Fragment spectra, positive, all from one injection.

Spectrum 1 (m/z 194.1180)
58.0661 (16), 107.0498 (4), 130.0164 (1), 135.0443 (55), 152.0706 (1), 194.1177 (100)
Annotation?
Tentatively (4-carboxyphenyl)methyl-trimethylazanium, C[N+](C)(C)Cc1ccc(C(=O)O)cc1 (C11H16NO2, [M]+). Retention 209 s.
Fragment ions: 194.1177 = C11H16NO2+ precursor; 135.0443 = C8H7O2+; 107.0498 = C7H7O+; 58.0661 = C3H8N+
Structure candidates for C11H16NO2 [M]+, most likely first: (4-carboxyphenyl)methyl-trimethylazanium, C[N+](C)(C)Cc1ccc(C(=O)O)cc1 0.58; (3-carboxyphenyl)methyl-trimethylazanium, C[N+](C)(C)Cc1cccc(C(=O)O)c1 0.06; other 0.36

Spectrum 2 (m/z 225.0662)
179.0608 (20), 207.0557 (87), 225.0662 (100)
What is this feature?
[M+H]+ of C13H8N2O2, probably phenazine-1-carboxylic acid, O=C(O)c1cccc2nc3ccccc3nc12. Retention 210 s.
Fragment ions: 225.0662 = C13H9N2O2+ precursor; 207.0557 = C13H7N2O+; 179.0608 = C12H7N2+
Structure candidates for C13H8N2O2 [M+H]+, most likely first: phenazine-1-carboxylic acid, O=C(O)c1cccc2nc3ccccc3nc12 0.90; other 0.10

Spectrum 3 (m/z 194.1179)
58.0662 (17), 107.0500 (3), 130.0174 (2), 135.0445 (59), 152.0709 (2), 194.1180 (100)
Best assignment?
Tentatively (4-carboxyphenyl)methyl-trimethylazanium, C[N+](C)(C)Cc1ccc(C(=O)O)cc1 (C11H16NO2, [M]+). Retention 211 s.
Fragment ions: 194.1180 = C11H16NO2+ precursor; 135.0445 = C8H7O2+; 107.0500 = C7H7O+; 58.0662 = C3H8N+
Structure candidates for C11H16NO2 [M]+, most likely first: (4-carboxyphenyl)methyl-trimethylazanium, C[N+](C)(C)Cc1ccc(C(=O)O)cc1 0.58; (3-carboxyphenyl)methyl-trimethylazanium, C[N+](C)(C)Cc1cccc(C(=O)O)c1 0.06; other 0.36

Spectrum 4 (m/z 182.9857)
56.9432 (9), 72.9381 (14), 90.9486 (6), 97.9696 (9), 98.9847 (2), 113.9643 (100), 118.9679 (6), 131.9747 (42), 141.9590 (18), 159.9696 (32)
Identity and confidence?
Likely inorganic or metal-containing ion. Retention 211 s.

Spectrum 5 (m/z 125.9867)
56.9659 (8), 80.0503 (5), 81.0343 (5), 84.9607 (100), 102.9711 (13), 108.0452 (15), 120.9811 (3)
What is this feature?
Probably not a sample metabolite as such: calcium adduct ion, CaC3H4NO2+. Retention 212 s.

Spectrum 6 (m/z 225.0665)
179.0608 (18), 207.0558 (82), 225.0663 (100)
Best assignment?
[M+H]+ of C13H8N2O2, probably phenazine-1-carboxylic acid, O=C(O)c1cccc2nc3ccccc3nc12. Retention 213 s.
Fragment ions: 225.0663 = C13H9N2O2+ precursor; 207.0558 = C13H7N2O+; 179.0608 = C12H7N2+
Structure candidates for C13H8N2O2 [M+H]+, most likely first: phenazine-1-carboxylic acid, O=C(O)c1cccc2nc3ccccc3nc12 0.90; other 0.10

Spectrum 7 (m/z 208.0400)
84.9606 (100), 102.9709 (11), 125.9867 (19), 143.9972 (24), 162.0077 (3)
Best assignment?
Probably not a sample metabolite as such: calcium adduct ion, CaC7H10N3O2+. Retention 213 s.

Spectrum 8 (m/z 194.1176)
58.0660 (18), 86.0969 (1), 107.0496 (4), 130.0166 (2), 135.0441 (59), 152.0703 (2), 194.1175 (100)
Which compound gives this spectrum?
Tentatively (4-carboxyphenyl)methyl-trimethylazanium, C[N+](C)(C)Cc1ccc(C(=O)O)cc1 (C11H16NO2, [M]+). Retention 214 s.
Fragment ions: 194.1175 = C11H16NO2+ precursor; 135.0441 = C8H7O2+; 107.0496 = C7H7O+; 58.0660 = C3H8N+
Structure candidates for C11H16NO2 [M]+, most likely first: (4-carboxyphenyl)methyl-trimethylazanium, C[N+](C)(C)Cc1ccc(C(=O)O)cc1 0.58; (3-carboxyphenyl)methyl-trimethylazanium, C[N+](C)(C)Cc1cccc(C(=O)O)c1 0.06; other 0.36

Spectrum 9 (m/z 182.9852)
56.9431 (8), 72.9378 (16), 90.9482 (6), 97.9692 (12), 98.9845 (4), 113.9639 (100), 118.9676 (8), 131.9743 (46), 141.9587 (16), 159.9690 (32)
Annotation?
Likely inorganic or metal-containing ion. Retention 214 s.

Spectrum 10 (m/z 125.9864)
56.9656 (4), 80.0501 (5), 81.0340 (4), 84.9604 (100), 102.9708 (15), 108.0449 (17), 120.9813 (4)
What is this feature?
Probably not a sample metabolite as such: calcium adduct ion, CaC3H4NO2+. Retention 215 s.

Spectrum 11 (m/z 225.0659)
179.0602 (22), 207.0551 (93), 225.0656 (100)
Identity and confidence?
[M+H]+ of C13H8N2O2, probably phenazine-1-carboxylic acid, O=C(O)c1cccc2nc3ccccc3nc12. Retention 215 s.
Fragment ions: 225.0656 = C13H9N2O2+ precursor; 207.0551 = C13H7N2O+; 179.0602 = C12H7N2+
Structure candidates for C13H8N2O2 [M+H]+, most likely first: phenazine-1-carboxylic acid, O=C(O)c1cccc2nc3ccccc3nc12 0.90; other 0.10

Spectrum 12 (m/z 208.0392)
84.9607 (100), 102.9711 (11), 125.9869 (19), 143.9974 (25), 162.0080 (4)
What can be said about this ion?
Probably not a sample metabolite as such: calcium adduct ion, CaC7H10N3O2+. Retention 216 s.

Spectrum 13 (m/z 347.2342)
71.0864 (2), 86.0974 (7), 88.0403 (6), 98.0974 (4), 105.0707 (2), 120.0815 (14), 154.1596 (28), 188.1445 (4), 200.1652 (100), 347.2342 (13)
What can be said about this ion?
Tentative composition C20H31N2O3+. Retention 216 s.
Fragment ions: 347.2342 = C20H31N2O3+ precursor; 200.1652 = C11H22NO2+; 188.1445 = C13H18N+; 154.1596 = C10H20N+; 120.0815 = C8H10N+; 88.0403 = C3H6NO2+; 86.0974 = C5H12N+

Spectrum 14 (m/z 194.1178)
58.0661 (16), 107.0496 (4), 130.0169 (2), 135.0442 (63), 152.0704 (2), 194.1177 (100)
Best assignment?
Tentatively (4-carboxyphenyl)methyl-trimethylazanium, C[N+](C)(C)Cc1ccc(C(=O)O)cc1 (C11H16NO2, [M]+). Retention 217 s.
Fragment ions: 194.1177 = C11H16NO2+ precursor; 135.0442 = C8H7O2+; 107.0496 = C7H7O+; 58.0661 = C3H8N+
Structure candidates for C11H16NO2 [M]+, most likely first: (4-carboxyphenyl)methyl-trimethylazanium, C[N+](C)(C)Cc1ccc(C(=O)O)cc1 0.58; (3-carboxyphenyl)methyl-trimethylazanium, C[N+](C)(C)Cc1cccc(C(=O)O)c1 0.06; other 0.36

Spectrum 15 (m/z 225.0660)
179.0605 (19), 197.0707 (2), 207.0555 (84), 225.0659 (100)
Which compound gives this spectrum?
[M+H]+ of C13H8N2O2, probably phenazine-1-carboxylic acid, O=C(O)c1cccc2nc3ccccc3nc12. Likely class: Diazanaphthalenes. Retention 217 s.
Fragment ions: 225.0659 = C13H9N2O2+ precursor; 207.0555 = C13H7N2O+; 179.0605 = C12H7N2+
Structure candidates for C13H8N2O2 [M+H]+, most likely first: phenazine-1-carboxylic acid, O=C(O)c1cccc2nc3ccccc3nc12 0.90; other 0.10

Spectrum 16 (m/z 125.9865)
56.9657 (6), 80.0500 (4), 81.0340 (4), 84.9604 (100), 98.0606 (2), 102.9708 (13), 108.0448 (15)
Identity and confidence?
Probably not a sample metabolite as such: calcium adduct ion, CaC3H4NO2+. Retention 217 s.

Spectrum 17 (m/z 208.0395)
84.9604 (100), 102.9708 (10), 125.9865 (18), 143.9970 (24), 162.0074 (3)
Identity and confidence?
Probably not a sample metabolite as such: calcium adduct ion, CaC7H10N3O2+. Retention 218 s.

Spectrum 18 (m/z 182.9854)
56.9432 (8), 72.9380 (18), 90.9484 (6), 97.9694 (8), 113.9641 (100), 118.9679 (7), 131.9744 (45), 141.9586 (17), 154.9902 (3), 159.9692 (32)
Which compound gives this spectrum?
Likely inorganic or metal-containing ion. Retention 218 s.

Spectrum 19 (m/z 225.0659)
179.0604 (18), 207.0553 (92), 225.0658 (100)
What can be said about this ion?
[M+H]+ of C13H8N2O2, probably phenazine-1-carboxylic acid, O=C(O)c1cccc2nc3ccccc3nc12. Likely class: Diazanaphthalenes. Retention 220 s.
Fragment ions: 225.0658 = C13H9N2O2+ precursor; 207.0553 = C13H7N2O+; 179.0604 = C12H7N2+
Structure candidates for C13H8N2O2 [M+H]+, most likely first: phenazine-1-carboxylic acid, O=C(O)c1cccc2nc3ccccc3nc12 0.90; other 0.10

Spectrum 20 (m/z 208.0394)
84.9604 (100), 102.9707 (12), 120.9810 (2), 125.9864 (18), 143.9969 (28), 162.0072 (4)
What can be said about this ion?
Probably not a sample metabolite as such: calcium adduct ion, CaC7H10N3O2+. Retention 220 s.

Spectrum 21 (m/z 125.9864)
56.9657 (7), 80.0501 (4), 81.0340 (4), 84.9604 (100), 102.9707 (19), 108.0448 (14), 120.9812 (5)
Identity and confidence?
Probably not a sample metabolite as such: calcium adduct ion, CaC3H4NO2+. Retention 222 s.

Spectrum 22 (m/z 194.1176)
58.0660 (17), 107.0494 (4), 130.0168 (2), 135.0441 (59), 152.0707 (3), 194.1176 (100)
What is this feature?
Tentatively (4-carboxyphenyl)methyl-trimethylazanium, C[N+](C)(C)Cc1ccc(C(=O)O)cc1 (C11H16NO2, [M]+). Retention 222 s.
Fragment ions: 194.1176 = C11H16NO2+ precursor; 152.0707 = C8H10NO2+; 135.0441 = C8H7O2+; 107.0494 = C7H7O+; 58.0660 = C3H8N+
Structure candidates for C11H16NO2 [M]+, most likely first: (4-carboxyphenyl)methyl-trimethylazanium, C[N+](C)(C)Cc1ccc(C(=O)O)cc1 0.58; (3-carboxyphenyl)methyl-trimethylazanium, C[N+](C)(C)Cc1cccc(C(=O)O)c1 0.06; other 0.36

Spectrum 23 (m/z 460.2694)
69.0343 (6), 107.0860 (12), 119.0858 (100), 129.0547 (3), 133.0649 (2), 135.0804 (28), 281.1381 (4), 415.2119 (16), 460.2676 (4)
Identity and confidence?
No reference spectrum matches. Ranked ion formulas (unconfirmed): C26H38NO6+ (90% of fragment height). Under C26H38NO6+: assigned ions: 415.2119 C24H31O6+, 135.0804 C9H11O+, 119.0858 C9H11+, 107.0860 C8H11+, 69.0343 C4H5O+. Neutral losses: C2H7N to 415.2119. Retention 222 s.

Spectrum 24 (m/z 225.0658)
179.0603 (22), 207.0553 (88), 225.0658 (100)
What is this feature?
[M+H]+ of C13H8N2O2, probably phenazine-1-carboxylic acid, O=C(O)c1cccc2nc3ccccc3nc12. Likely class: Diazanaphthalenes. Retention 222 s.
Fragment ions: 225.0658 = C13H9N2O2+ precursor; 207.0553 = C13H7N2O+; 179.0603 = C12H7N2+
Structure candidates for C13H8N2O2 [M+H]+, most likely first: phenazine-1-carboxylic acid, O=C(O)c1cccc2nc3ccccc3nc12 0.90; other 0.10

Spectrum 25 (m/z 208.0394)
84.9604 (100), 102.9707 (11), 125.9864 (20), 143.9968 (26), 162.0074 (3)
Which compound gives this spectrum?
Probably not a sample metabolite as such: calcium adduct ion, CaC7H10N3O2+. Retention 223 s.

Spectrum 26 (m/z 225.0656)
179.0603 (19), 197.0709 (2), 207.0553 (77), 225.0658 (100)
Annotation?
[M+H]+ of C13H8N2O2, probably phenazine-1-carboxylic acid, O=C(O)c1cccc2nc3ccccc3nc12. Retention 225 s.
Fragment ions: 225.0658 = C13H9N2O2+ precursor; 207.0553 = C13H7N2O+; 179.0603 = C12H7N2+
Structure candidates for C13H8N2O2 [M+H]+, most likely first: phenazine-1-carboxylic acid, O=C(O)c1cccc2nc3ccccc3nc12 0.90; other 0.10

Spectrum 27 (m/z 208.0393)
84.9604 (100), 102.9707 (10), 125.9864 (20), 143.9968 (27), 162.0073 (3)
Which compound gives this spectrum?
Probably not a sample metabolite as such: calcium adduct ion, CaC7H10N3O2+. Retention 226 s.

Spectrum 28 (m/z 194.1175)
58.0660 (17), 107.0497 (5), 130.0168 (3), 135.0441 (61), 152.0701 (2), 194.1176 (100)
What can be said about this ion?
[M]+ of C11H16NO2; a weak lead is (4-carboxyphenyl)methyl-trimethylazanium, C[N+](C)(C)Cc1ccc(C(=O)O)cc1 or something close to it. Retention 227 s.
Fragment ions: 194.1176 = C11H16NO2+ precursor; 135.0441 = C8H7O2+; 107.0497 = C7H7O+; 58.0660 = C3H8N+
Structure candidates for C11H16NO2 [M]+, most likely first: (4-carboxyphenyl)methyl-trimethylazanium, C[N+](C)(C)Cc1ccc(C(=O)O)cc1 0.35; (3-carboxyphenyl)methyl-trimethylazanium, C[N+](C)(C)Cc1cccc(C(=O)O)c1 0.06; other 0.59

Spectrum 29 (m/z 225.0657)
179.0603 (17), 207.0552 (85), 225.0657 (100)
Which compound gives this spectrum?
[M+H]+ of C13H8N2O2, probably phenazine-1-carboxylic acid, O=C(O)c1cccc2nc3ccccc3nc12. Retention 228 s.
Fragment ions: 225.0657 = C13H9N2O2+ precursor; 207.0552 = C13H7N2O+; 179.0603 = C12H7N2+
Structure candidates for C13H8N2O2 [M+H]+, most likely first: phenazine-1-carboxylic acid, O=C(O)c1cccc2nc3ccccc3nc12 0.90; other 0.10

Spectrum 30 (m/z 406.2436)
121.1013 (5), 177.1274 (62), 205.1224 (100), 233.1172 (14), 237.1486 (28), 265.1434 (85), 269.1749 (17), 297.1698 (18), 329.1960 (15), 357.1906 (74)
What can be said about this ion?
Ion C19H36NO8+, likely [M+NH4]+ of C19H32O8; structure open. Likely class: Carboxylic acids and derivatives. Retention 228 s.
Fragment ions: 357.1906 = C18H29O7+; 329.1960 = C17H29O6+; 297.1698 = C16H25O5+; 269.1749 = C15H25O4+; 205.1224 = C13H17O2+; 177.1274 = C12H17O+; 121.1013 = C9H13+

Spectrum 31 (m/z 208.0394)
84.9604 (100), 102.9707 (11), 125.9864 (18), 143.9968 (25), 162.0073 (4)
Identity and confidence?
Probably not a sample metabolite as such: calcium adduct ion, CaC7H10N3O2+. Retention 228 s.

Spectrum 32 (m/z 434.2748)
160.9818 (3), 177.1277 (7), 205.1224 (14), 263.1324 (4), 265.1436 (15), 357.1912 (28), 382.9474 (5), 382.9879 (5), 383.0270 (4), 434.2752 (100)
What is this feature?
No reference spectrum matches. Ranked ion formulas (unconfirmed): C21H40NO8+ (45% of fragment height). Retention 229 s.

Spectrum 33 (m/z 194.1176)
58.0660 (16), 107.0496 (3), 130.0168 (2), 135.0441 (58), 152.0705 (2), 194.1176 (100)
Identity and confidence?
[M]+ of C11H16NO2; a weak lead is (4-carboxyphenyl)methyl-trimethylazanium, C[N+](C)(C)Cc1ccc(C(=O)O)cc1 or something close to it. Retention 230 s.
Fragment ions: 194.1176 = C11H16NO2+ precursor; 135.0441 = C8H7O2+; 107.0496 = C7H7O+; 58.0660 = C3H8N+
Structure candidates for C11H16NO2 [M]+, most likely first: (4-carboxyphenyl)methyl-trimethylazanium, C[N+](C)(C)Cc1ccc(C(=O)O)cc1 0.35; (3-carboxyphenyl)methyl-trimethylazanium, C[N+](C)(C)Cc1cccc(C(=O)O)c1 0.06; other 0.59

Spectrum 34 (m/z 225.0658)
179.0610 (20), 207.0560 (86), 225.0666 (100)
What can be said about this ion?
[M+H]+ of C13H8N2O2, probably phenazine-1-carboxylic acid, O=C(O)c1cccc2nc3ccccc3nc12. Retention 230 s.
Fragment ions: 225.0666 = C13H9N2O2+ precursor; 207.0560 = C13H7N2O+; 179.0610 = C12H7N2+
Structure candidates for C13H8N2O2 [M+H]+, most likely first: phenazine-1-carboxylic acid, O=C(O)c1cccc2nc3ccccc3nc12 0.90; other 0.10

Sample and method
Sample origin: Pseudomonas aeruginosa
Mass spectrometer: Q Exactive Focus
Preparation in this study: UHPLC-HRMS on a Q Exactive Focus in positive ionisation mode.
Strain: PA14
Method: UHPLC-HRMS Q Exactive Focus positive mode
Genotype: M1 mutant
Dataset: PA M1 PA14 dataset workshop material
